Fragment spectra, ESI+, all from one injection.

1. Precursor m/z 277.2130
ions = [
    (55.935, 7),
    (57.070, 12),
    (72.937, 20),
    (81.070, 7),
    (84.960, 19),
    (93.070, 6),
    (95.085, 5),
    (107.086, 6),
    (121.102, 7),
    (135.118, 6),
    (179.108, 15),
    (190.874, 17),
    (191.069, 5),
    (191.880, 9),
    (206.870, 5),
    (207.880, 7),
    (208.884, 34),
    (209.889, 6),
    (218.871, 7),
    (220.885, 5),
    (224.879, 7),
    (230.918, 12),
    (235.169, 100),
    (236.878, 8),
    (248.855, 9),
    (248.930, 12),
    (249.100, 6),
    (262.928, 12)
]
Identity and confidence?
Small ions: 81.070 C6H9+, 57.070 C4H9+. Formula: undetermined. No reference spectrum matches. The spectrum may be mixed. Observed at 870 s. Collision energy 32.

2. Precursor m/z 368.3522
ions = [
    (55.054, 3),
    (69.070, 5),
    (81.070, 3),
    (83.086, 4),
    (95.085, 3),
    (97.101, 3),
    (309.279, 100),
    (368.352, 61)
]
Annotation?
Neutral losses: C3H9N to 309.279. Tentatively the lipid FA 18:1 ester of choline (C23H46NO2, [M]+). Observed at 872 s. Collision energy 32.

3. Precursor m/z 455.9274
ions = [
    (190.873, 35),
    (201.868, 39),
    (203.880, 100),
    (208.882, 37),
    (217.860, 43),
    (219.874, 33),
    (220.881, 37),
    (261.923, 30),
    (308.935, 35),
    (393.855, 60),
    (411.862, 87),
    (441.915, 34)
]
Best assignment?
Likely inorganic or metal-containing ion. Observed at 875 s. Collision energy 32.

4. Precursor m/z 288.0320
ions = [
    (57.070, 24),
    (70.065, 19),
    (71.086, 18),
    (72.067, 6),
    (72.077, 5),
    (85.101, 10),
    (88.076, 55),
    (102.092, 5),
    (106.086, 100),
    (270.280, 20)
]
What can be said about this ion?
Small ions: 85.101 C6H13+, 71.086 C5H11+, 70.065 C4H8N+, 57.070 C4H9+. Possible markers: 70.065 (proline immonium). Formula: undetermined. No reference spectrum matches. The spectrum may be mixed. Observed at 872 s. Collision energy 32.

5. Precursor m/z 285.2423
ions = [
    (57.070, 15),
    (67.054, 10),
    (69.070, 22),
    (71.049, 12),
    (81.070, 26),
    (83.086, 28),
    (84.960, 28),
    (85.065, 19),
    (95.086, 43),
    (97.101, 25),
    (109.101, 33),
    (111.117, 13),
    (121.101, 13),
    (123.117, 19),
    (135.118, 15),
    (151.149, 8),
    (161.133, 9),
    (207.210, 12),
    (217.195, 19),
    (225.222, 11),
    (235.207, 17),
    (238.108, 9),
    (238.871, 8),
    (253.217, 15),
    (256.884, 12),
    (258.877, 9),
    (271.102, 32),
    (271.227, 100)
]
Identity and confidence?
Neutral losses: CH4O to 253.217, C2H4O2 to 225.222. Peaks explained: 271.227 C16H31O3+, 109.101 C8H13+, 95.086 C7H11+. Likely formula C17H32O3 ([M+H]+, ion C17H33O3+). Observed at 871 s. Collision energy 32.
Ranked candidates for C17H32O3 [M+H]+: methyl 12-oxohexadecanoate, CCCCC(=O)CCCCCCCCCCC(=O)OC (10%); methyl 11-oxohexadecanoate, CCCCCC(=O)CCCCCCCCCC(=O)OC (3%); something else (87%)

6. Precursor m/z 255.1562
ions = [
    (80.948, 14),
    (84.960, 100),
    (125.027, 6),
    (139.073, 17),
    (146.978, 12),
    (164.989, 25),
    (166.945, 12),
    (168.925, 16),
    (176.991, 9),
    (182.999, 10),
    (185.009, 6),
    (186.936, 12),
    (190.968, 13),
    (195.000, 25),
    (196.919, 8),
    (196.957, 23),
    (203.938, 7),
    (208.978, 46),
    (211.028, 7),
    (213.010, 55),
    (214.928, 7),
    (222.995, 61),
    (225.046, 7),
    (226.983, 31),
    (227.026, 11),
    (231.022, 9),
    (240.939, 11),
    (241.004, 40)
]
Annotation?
Formula: undetermined. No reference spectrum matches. The spectrum may be mixed. Observed at 875 s. Collision energy 32.

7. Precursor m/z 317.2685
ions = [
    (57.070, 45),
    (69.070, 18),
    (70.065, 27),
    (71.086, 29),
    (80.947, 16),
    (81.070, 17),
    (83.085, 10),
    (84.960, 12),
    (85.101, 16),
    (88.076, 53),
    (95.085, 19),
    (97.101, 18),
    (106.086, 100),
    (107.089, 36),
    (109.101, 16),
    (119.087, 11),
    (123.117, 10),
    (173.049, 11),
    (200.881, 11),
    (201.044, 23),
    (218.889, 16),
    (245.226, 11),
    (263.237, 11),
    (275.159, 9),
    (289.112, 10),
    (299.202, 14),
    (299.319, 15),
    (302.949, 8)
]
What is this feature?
Neutral losses: 3 H2O to 263.237. Small ions: 106.086 C4H12NO2+, 97.101 C7H13+, 95.085 C7H11+, 88.076 C4H10NO+, 71.086 C5H11+, 70.065 C4H8N+, 69.070 C5H9+, 57.070 C4H9+. Possible markers: 70.065 (proline immonium). Formula: undetermined. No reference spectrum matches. Observed at 873 s. Collision energy 32.

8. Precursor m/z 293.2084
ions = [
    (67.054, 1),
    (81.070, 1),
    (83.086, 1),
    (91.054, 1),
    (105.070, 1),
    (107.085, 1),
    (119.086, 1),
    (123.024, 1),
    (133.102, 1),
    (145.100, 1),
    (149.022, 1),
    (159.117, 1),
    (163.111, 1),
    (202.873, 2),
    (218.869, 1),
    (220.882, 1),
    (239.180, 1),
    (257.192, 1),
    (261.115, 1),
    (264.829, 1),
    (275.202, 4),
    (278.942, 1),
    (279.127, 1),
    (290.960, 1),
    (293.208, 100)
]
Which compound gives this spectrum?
Best ion formula, uncertain: C16H30NaO3+. This ion alone may not settle the call. Observed at 872 s. Collision energy 32.

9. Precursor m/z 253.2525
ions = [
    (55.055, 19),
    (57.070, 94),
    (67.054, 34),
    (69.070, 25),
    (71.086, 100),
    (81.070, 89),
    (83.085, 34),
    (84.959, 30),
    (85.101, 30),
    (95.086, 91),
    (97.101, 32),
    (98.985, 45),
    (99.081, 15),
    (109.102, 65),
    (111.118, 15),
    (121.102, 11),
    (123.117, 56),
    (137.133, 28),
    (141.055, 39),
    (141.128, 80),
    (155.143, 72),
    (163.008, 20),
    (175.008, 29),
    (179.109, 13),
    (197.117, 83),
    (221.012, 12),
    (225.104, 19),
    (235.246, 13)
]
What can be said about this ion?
Small ions: 155.143 C10H19O+, 141.128 C9H17O+, 123.117 C9H15+, 109.102 C8H13+, 95.086 C7H11+, 81.070 C6H9+, 71.086 C5H11+, 57.070 C4H9+. Formula candidates: C17H33O+ 0.80. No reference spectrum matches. Observed at 873 s. Collision energy 32.

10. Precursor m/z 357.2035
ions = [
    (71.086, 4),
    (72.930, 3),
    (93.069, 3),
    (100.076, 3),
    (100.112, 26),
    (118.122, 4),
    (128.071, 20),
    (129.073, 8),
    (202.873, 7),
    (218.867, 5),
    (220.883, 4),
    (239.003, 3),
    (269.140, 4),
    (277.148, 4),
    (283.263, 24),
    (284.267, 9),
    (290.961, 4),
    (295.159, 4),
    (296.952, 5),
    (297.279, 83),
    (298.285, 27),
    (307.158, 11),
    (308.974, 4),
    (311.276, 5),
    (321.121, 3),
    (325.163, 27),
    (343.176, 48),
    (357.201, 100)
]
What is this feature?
Small ions: 128.071 C6H10NO2+, 100.112 C6H14N+. Formula: undetermined. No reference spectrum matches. Observed at 874 s. Collision energy 32.

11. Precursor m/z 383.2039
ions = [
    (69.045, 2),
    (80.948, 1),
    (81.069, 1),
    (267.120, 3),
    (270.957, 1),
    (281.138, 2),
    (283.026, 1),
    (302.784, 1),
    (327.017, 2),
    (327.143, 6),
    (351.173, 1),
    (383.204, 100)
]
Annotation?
Composition C18H32NaO7+; not identified further. Observed at 874 s. Collision energy 32.

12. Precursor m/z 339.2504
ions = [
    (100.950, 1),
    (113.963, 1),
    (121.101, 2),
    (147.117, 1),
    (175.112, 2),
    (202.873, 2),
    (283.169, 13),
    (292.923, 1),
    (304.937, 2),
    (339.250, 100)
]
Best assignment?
Composition C18H36NaO4+; not identified further. This ion alone may not settle the call. Observed at 874 s. Collision energy 32.

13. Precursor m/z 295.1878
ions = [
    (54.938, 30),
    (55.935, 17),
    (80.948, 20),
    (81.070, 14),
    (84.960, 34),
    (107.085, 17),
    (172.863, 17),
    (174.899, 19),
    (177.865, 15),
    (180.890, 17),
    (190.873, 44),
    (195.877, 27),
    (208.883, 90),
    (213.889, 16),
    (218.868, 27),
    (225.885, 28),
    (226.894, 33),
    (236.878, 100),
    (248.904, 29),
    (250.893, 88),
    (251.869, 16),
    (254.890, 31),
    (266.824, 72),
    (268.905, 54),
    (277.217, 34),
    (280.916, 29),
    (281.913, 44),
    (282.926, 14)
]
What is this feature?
Likely inorganic or metal-containing ion. The spectrum may be mixed. Observed at 870 s. Collision energy 32.

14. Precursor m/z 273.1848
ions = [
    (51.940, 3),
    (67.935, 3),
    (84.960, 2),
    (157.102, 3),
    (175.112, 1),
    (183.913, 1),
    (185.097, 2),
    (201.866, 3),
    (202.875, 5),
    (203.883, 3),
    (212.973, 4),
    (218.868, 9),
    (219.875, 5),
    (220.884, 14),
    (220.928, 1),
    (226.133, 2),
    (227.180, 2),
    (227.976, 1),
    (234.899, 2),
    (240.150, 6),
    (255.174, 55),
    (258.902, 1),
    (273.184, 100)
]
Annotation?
Neutral losses: H2O to 255.174. Peaks explained: 255.174 C18H23O+, 157.102 C12H13+. [M+H]+ of C18H24O2; best candidate, uncertain: Galaxolidone, CC1COC(=O)c2cc3c(cc21)C(C)(C)C(C)C3(C)C. Observed at 873 s. Collision energy 32.
Ranked candidates for C18H24O2 [M+H]+: Galaxolidone, CC1COC(=O)c2cc3c(cc21)C(C)(C)C(C)C3(C)C (59%); CC(=O)c1cc2c(cc1C(C)=O)C(C)(C)CCC2(C)C (4%); something else (37%)

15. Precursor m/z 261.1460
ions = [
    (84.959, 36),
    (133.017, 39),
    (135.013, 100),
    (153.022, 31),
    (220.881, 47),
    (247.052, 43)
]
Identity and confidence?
Composition C14H22NaO3+; not identified further. This ion alone may not settle the call. Observed at 873 s. Collision energy 32.

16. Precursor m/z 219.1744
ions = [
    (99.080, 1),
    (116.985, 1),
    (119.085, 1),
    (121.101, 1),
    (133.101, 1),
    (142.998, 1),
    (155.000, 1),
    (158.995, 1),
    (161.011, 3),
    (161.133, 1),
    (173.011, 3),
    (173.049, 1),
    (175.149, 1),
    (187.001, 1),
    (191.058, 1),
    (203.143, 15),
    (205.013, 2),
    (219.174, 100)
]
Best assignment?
Likely formula C15H22O ([M+H]+, ion C15H23O+). Observed at 871 s. Collision energy 32.

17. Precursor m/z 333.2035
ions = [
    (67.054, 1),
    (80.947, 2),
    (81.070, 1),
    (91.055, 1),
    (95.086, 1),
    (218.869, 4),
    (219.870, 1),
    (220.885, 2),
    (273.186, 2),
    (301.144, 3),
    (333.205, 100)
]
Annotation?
Best ion formula, uncertain: C18H30NaO4+. This ion alone may not settle the call. Observed at 871 s. Collision energy 32.

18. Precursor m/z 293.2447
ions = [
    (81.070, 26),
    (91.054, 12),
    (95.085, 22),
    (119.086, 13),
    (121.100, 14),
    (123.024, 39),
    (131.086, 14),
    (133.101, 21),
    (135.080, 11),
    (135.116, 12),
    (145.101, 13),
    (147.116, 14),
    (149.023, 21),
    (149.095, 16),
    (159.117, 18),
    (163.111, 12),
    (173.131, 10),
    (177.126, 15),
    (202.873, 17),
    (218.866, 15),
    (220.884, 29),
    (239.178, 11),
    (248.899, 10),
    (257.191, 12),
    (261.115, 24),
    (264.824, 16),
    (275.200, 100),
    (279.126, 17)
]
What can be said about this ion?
Likely inorganic or metal-containing ion. A better scan would help confirm this. The spectrum may be mixed. Observed at 872 s. Collision energy 32.

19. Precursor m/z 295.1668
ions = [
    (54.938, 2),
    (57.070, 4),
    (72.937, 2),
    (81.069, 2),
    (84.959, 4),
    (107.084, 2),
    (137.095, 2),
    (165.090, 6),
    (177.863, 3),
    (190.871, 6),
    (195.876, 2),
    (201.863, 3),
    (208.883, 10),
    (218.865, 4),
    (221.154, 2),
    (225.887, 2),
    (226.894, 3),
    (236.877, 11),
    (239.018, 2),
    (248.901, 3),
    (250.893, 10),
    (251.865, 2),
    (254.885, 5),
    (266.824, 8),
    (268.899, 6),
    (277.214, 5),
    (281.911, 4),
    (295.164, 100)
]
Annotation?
Small ions: 57.070 C4H9+. Formula: undetermined. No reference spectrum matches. Observed at 873 s. Collision energy 32.

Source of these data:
Sample origin: Homo sapiens
Instrument: Thermo Q Exactive HF-X Orbitrap
Preparation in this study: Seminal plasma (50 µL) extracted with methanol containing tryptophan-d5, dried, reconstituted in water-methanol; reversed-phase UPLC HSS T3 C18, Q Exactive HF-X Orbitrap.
Run type: standard
Material: NIST SRM 1950 blood plasma
Sample: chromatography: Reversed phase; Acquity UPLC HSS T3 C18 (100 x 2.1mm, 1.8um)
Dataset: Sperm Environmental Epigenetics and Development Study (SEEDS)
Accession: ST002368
